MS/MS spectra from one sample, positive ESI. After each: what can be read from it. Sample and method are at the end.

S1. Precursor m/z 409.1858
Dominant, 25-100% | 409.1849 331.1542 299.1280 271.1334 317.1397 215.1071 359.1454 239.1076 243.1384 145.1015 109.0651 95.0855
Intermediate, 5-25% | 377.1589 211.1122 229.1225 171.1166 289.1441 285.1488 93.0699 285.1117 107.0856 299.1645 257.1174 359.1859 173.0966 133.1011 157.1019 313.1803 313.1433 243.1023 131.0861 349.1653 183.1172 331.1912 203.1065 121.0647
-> Likely formula C21H28O8 ([M+H]+, ion C21H29O8+). Observed at 510 s.
Annotated peaks: 93.0699 = C7H9+; 95.0855 = C7H11+; 107.0856 = C8H11+; 109.0651 = C7H9O+; 121.0647 = C8H9O+; 131.0861 = C10H11+; 133.1011 = C10H13+; 145.1015 = C11H13+; 157.1019 = C12H13+; 171.1166 = C13H15+; 173.0966 = C12H13O+; 183.1172 = C14H15+; 203.1065 = C13H15O2+; 211.1122 = C15H15O+; 215.1071 = C14H15O2+; 229.1225 = C15H17O2+; 243.1023 = C15H15O3+; 243.1384 = C16H19O2+; 257.1174 = C16H17O3+; 271.1334 = C17H19O3+; 285.1488 = C18H21O3+; 289.1441 = C17H21O4+; 299.1280 = C18H19O4+; 299.1645 = C19H23O3+; 313.1433 = C19H21O4+; 313.1803 = C20H25O3+; 317.1397 = C18H21O5+; 331.1542 = C19H23O5+; 331.1912 = C20H27O4+; 349.1653 = C19H25O6+; 377.1589 = C20H25O7+; 409.1849 = precursor

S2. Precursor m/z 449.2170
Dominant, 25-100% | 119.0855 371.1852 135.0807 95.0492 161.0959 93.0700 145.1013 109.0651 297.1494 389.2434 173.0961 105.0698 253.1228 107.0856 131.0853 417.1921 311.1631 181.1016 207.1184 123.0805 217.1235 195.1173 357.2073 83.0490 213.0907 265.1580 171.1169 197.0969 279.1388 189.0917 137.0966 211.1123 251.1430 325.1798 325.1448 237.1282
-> Ion formula probably C24H33O8+. Observed at 516 s.
Annotated peaks: 83.0490 = C5H7O+; 93.0700 = C7H9+; 95.0492 = C6H7O+; 105.0698 = C8H9+; 107.0856 = C8H11+; 109.0651 = C7H9O+; 119.0855 = C9H11+; 123.0805 = C8H11O+; 131.0853 = C10H11+; 135.0807 = C9H11O+; 137.0966 = C9H13O+; 145.1013 = C11H13+; 161.0959 = C11H13O+; 171.1169 = C13H15+; 173.0961 = C12H13O+; 181.1016 = C14H13+; 189.0917 = C12H13O2+; 195.1173 = C15H15+; 197.0969 = C14H13O+; 211.1123 = C15H15O+; 213.0907 = C14H13O2+; 217.1235 = C14H17O2+; 237.1282 = C17H17O+; 251.1430 = C18H19O+; 253.1228 = C17H17O2+; 265.1580 = C19H21O+; 297.1494 = C19H21O3+; 311.1631 = C20H23O3+; 325.1798 = C21H25O3+; 357.2073 = C22H29O4+; 371.1852 = C22H27O5+; 417.1921 = C23H29O7+

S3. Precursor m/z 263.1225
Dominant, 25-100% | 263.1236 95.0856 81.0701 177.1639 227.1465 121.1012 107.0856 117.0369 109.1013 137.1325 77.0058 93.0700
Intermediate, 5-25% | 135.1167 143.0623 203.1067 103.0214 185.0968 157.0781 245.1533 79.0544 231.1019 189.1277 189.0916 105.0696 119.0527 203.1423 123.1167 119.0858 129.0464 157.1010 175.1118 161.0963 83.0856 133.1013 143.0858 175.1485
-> Ion formula probably C13H24ClOS+. Observed at 528 s.
Annotated peaks: 77.0058 = C2H5OS+; 79.0544 = C6H7+; 81.0701 = C6H9+; 83.0856 = C6H11+; 93.0700 = C7H9+; 95.0856 = C7H11+; 103.0214 = C4H7OS+; 105.0696 = C8H9+; 107.0856 = C8H11+; 109.1013 = C8H13+; 117.0369 = C5H9OS+; 119.0527 = C5H11OS+; 119.0858 = C9H11+; 121.1012 = C9H13+; 123.1167 = C9H15+; 129.0464 = C7H10Cl+; 133.1013 = C10H13+; 135.1167 = C10H15+; 137.1325 = C10H17+; 143.0623 = C8H12Cl+; 157.0781 = C9H14Cl+; 175.1485 = C13H19+; 177.1639 = C13H21+; 227.1465 = C13H23OS+; 263.1236 = precursor

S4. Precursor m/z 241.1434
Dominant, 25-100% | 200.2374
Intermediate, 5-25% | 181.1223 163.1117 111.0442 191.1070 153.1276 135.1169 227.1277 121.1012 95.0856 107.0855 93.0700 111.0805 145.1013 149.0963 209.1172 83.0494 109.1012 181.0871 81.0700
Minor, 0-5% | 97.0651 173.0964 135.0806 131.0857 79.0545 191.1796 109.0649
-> The ion is C13H21O4+. Observed at 554 s.
Annotated peaks: 81.0700 = C6H9+; 83.0494 = C5H7O+; 93.0700 = C7H9+; 95.0856 = C7H11+; 97.0651 = C6H9O+; 107.0855 = C8H11+; 109.1012 = C8H13+; 111.0442 = C6H7O2+; 111.0805 = C7H11O+; 121.1012 = C9H13+; 135.1169 = C10H15+; 145.1013 = C11H13+; 149.0963 = C10H13O+; 153.1276 = C10H17O+; 163.1117 = C11H15O+; 173.0964 = C12H13O+; 181.1223 = C11H17O2+; 191.1070 = C12H15O2+; 209.1172 = C12H17O3+; 227.1277 = C12H19O4+
Candidates for C13H20O4 [M+H]+, with the chance of each: methyl 7-(3-hydroxy-5-oxocyclopenten-1-yl)heptanoate, COC(=O)CCCCCCC1=CC(O)CC1=O 0.09; methyl 7-(2,5-dioxocyclopentyl)heptanoate, COC(=O)CCCCCCC1C(=O)CCC1=O 0.09; methyl 7-(2-methyl-5-oxo-2H-furan-4-yl)heptanoate, COC(=O)CCCCCCC1=CC(C)OC1=O 0.04; methyl 7-(4-hydroxy-5-oxocyclopenten-1-yl)heptanoate, COC(=O)CCCCCCC1=CCC(O)C1=O 0.04; something else 0.74

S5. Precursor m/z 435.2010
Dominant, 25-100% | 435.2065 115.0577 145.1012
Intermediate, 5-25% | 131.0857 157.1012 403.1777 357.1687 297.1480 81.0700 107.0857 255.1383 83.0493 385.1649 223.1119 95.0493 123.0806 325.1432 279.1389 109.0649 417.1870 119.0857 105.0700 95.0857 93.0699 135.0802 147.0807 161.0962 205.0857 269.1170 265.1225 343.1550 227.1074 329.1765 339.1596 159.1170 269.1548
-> Losses from the precursor: C6H12O6 to 255.1383. By mass alone: 159.1170 C12H15+, 157.1012 C12H13+, 145.1012 C11H13+, 131.0857 C10H11+, 123.0806 C8H11O+, 119.0857 C9H11+, 109.0649 C7H9O+, 107.0857 C8H11+, 105.0700 C8H9+, 95.0857 C7H11+, 95.0493 C6H7O+, 93.0699 C7H9+, 83.0493 C5H7O+, 81.0700 C6H9+. Observed at 511 s.

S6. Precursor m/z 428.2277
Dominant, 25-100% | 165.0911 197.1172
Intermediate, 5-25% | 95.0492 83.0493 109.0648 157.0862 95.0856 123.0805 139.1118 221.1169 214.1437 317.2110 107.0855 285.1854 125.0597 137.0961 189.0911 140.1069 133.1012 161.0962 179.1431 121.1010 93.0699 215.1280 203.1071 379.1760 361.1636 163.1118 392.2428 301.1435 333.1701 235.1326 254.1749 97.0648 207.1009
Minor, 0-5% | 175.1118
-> The ion is C21H34NO8+. This scan alone may not settle the call. Observed at 512 s.
Annotated peaks: 83.0493 = C5H7O+; 93.0699 = C7H9+; 95.0492 = C6H7O+; 95.0856 = C7H11+; 97.0648 = C6H9O+; 107.0855 = C8H11+; 109.0648 = C7H9O+; 121.1010 = C9H13+; 123.0805 = C8H11O+; 125.0597 = C7H9O2+; 133.1012 = C10H13+; 137.0961 = C9H13O+; 139.1118 = C9H15O+; 157.0862 = C8H13O3+; 161.0962 = C11H13O+; 163.1118 = C11H15O+; 165.0911 = C10H13O2+; 175.1118 = C12H15O+; 179.1431 = C12H19O+; 189.0911 = C12H13O2+; 197.1172 = C11H17O3+; 203.1071 = C13H15O2+; 207.1009 = C12H15O3+; 214.1437 = C11H20NO3+; 215.1280 = C11H19O4+; 221.1169 = C13H17O3+; 235.1326 = C14H19O3+; 254.1749 = C14H24NO3+; 285.1854 = C19H25O2+; 301.1435 = C18H21O4+; 317.2110 = C20H29O3+; 333.1701 = C19H25O5+; 361.1636 = C20H25O6+; 379.1760 = C20H27O7+

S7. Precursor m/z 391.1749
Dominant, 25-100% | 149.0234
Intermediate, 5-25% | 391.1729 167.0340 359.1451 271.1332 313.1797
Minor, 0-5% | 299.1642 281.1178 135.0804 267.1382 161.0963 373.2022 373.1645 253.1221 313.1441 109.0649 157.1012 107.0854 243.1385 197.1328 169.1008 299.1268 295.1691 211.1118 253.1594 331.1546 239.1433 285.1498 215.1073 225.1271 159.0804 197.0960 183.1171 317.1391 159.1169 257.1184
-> Likely formula C21H26O7 ([M+H]+, ion C21H27O7+). Observed at 519 s.
Annotated peaks: 149.0234 = C8H5O3+; 167.0340 = C8H7O4+; 271.1332 = C17H19O3+; 281.1178 = C18H17O3+; 299.1642 = C19H23O3+; 313.1797 = C20H25O3+; 391.1729 = precursor

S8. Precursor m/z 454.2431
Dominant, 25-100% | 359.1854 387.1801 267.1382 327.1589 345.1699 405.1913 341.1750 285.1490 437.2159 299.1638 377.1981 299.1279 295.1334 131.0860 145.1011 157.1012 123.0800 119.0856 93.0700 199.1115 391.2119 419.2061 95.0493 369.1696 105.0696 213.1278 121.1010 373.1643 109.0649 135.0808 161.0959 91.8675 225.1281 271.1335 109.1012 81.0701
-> Ion formula probably C23H36NO8+. Observed at 543 s.
Annotated peaks: 81.0701 = C6H9+; 93.0700 = C7H9+; 95.0493 = C6H7O+; 105.0696 = C8H9+; 109.0649 = C7H9O+; 109.1012 = C8H13+; 119.0856 = C9H11+; 121.1010 = C9H13+; 123.0800 = C8H11O+; 131.0860 = C10H11+; 135.0808 = C9H11O+; 145.1011 = C11H13+; 157.1012 = C12H13+; 161.0959 = C11H13O+; 199.1115 = C14H15O+; 213.1278 = C15H17O+; 225.1281 = C16H17O+; 327.1589 = C20H23O4+; 341.1750 = C21H25O4+; 345.1699 = C20H25O5+; 359.1854 = C21H27O5+; 369.1696 = C22H25O5+; 373.1643 = C21H25O6+; 387.1801 = C22H27O6+; 391.2119 = C22H31O6+; 405.1913 = C22H29O7+; 419.2061 = C23H31O7+; 437.2159 = C23H33O8+

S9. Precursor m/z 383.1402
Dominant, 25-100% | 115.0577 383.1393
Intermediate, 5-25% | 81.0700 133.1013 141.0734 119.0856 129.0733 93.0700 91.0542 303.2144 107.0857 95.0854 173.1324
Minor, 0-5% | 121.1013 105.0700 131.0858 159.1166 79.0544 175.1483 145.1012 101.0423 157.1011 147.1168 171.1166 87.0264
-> By mass alone: 173.1324 C13H17+, 133.1013 C10H13+, 119.0856 C9H11+, 107.0857 C8H11+, 95.0854 C7H11+, 93.0700 C7H9+, 91.0542 C7H7+, 81.0700 C6H9+. Observed at 530 s.

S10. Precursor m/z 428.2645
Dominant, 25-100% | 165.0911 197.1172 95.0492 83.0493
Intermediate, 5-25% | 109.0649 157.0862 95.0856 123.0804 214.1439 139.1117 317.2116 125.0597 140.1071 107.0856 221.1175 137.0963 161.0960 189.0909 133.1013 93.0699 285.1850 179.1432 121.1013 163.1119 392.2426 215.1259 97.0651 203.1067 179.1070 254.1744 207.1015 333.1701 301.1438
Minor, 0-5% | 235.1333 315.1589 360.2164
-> Likely formula C22H37NO7 ([M+H]+, ion C22H38NO7+). Observed at 510 s.
Annotated peaks: 83.0493 = C5H7O+; 93.0699 = C7H9+; 95.0492 = C6H7O+; 95.0856 = C7H11+; 97.0651 = C6H9O+; 107.0856 = C8H11+; 109.0649 = C7H9O+; 121.1013 = C9H13+; 123.0804 = C8H11O+; 125.0597 = C7H9O2+; 133.1013 = C10H13+; 137.0963 = C9H13O+; 139.1117 = C9H15O+; 140.1071 = C8H14NO+; 157.0862 = C8H13O3+; 161.0960 = C11H13O+; 163.1119 = C11H15O+; 165.0911 = C10H13O2+; 179.1070 = C11H15O2+; 179.1432 = C12H19O+; 189.0909 = C12H13O2+; 197.1172 = C11H17O3+; 203.1067 = C13H15O2+; 207.1015 = C12H15O3+; 214.1439 = C11H20NO3+; 221.1175 = C13H17O3+; 235.1333 = C14H19O3+; 254.1744 = C14H24NO3+; 285.1850 = C19H25O2+; 315.1589 = C19H23O4+; 317.2116 = C20H29O3+; 333.1701 = C19H25O5+; 360.2164 = C21H30NO4+; 392.2426 = C22H34NO5+

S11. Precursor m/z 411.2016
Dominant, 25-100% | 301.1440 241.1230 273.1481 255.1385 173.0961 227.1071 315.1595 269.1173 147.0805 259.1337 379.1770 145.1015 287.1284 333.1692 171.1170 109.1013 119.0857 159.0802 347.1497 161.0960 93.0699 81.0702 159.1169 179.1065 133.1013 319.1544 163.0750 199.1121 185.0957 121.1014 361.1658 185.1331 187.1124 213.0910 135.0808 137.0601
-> Likely formula C21H30O8 ([M+H]+, ion C21H31O8+). Observed at 528 s.
Annotated peaks: 81.0702 = C6H9+; 93.0699 = C7H9+; 109.1013 = C8H13+; 119.0857 = C9H11+; 121.1014 = C9H13+; 133.1013 = C10H13+; 135.0808 = C9H11O+; 137.0601 = C8H9O2+; 145.1015 = C11H13+; 147.0805 = C10H11O+; 159.0802 = C11H11O+; 159.1169 = C12H15+; 161.0960 = C11H13O+; 163.0750 = C10H11O2+; 171.1170 = C13H15+; 173.0961 = C12H13O+; 179.1065 = C11H15O2+; 185.0957 = C13H13O+; 185.1331 = C14H17+; 187.1124 = C13H15O+; 199.1121 = C14H15O+; 213.0910 = C14H13O2+; 259.1337 = C16H19O3+; 273.1481 = C17H21O3+; 301.1440 = C18H21O4+; 315.1595 = C19H23O4+; 319.1544 = C18H23O5+; 333.1692 = C19H25O5+; 347.1497 = C19H23O6+; 361.1658 = C20H25O6+; 379.1770 = C20H27O7+

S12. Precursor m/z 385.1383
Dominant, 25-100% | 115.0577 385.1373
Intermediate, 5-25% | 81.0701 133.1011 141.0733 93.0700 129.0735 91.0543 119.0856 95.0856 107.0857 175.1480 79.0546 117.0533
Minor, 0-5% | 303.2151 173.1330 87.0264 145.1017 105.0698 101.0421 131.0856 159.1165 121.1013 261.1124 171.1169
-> By mass alone: 133.1011 C10H13+, 119.0856 C9H11+, 107.0857 C8H11+, 95.0856 C7H11+, 93.0700 C7H9+, 91.0543 C7H7+, 81.0701 C6H9+, 79.0546 C6H7+. Observed at 530 s.

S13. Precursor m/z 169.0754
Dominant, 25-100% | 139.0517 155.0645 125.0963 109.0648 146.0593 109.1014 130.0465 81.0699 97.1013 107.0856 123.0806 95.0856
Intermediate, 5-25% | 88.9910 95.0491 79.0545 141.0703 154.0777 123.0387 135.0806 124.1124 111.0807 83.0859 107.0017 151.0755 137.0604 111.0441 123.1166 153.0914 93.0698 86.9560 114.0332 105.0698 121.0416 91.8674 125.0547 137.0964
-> By mass alone: 141.0703 C11H9+, 137.0604 C8H9O2+, 123.0806 C8H11O+, 111.0807 C7H11O+, 105.0698 C8H9+, 93.0698 C7H9+, 79.0545 C6H7+. Observed at 557 s.

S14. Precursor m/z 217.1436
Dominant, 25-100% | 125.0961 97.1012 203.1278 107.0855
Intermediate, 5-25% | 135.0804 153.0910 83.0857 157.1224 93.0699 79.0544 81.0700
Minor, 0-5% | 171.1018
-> Likely Dimethyl azelate, COC(=O)CCCCCCCC(=O)OC (C11H20O4, [M+H]+). Likely class: Fatty Acyls. Observed at 556 s.
Annotated peaks: 79.0544 = C6H7+; 81.0700 = C6H9+; 83.0857 = C6H11+; 93.0699 = C7H9+; 97.1012 = C7H13+; 107.0855 = C8H11+; 125.0961 = C8H13O+; 135.0804 = C9H11O+; 153.0910 = C9H13O2+; 157.1224 = C9H17O2+ (*CCCCCCCC(=O)OC); 171.1018 = C9H15O3+; 203.1278 = C10H19O4+
Candidates for C11H20O4 [M+H]+, with the chance of each: Dimethyl azelate, COC(=O)CCCCCCCC(=O)OC 0.71; 10-Methoxy-10-oxodecanoic acid, COC(=O)CCCCCCCCC(=O)O 0.04; something else 0.25

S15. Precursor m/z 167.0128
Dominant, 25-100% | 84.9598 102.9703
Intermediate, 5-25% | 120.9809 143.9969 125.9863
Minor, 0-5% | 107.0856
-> Likely inorganic or metal-containing ion. Observed at 538 s.

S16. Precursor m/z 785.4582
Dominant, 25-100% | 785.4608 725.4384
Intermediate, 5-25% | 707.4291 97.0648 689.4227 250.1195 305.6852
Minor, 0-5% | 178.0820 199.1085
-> Losses from the precursor: C2H4O2 to 725.4384. By mass alone: 97.0648 C6H9O+. Observed at 553 s.

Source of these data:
Source given for the study: environmental samples
Acquired on: Q Exactive
Study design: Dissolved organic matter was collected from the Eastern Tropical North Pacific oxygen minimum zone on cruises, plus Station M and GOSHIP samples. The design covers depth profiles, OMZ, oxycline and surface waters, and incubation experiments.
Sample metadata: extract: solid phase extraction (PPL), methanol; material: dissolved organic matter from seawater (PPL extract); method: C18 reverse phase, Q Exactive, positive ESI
Title: Lab ETNP 2017 and 2018
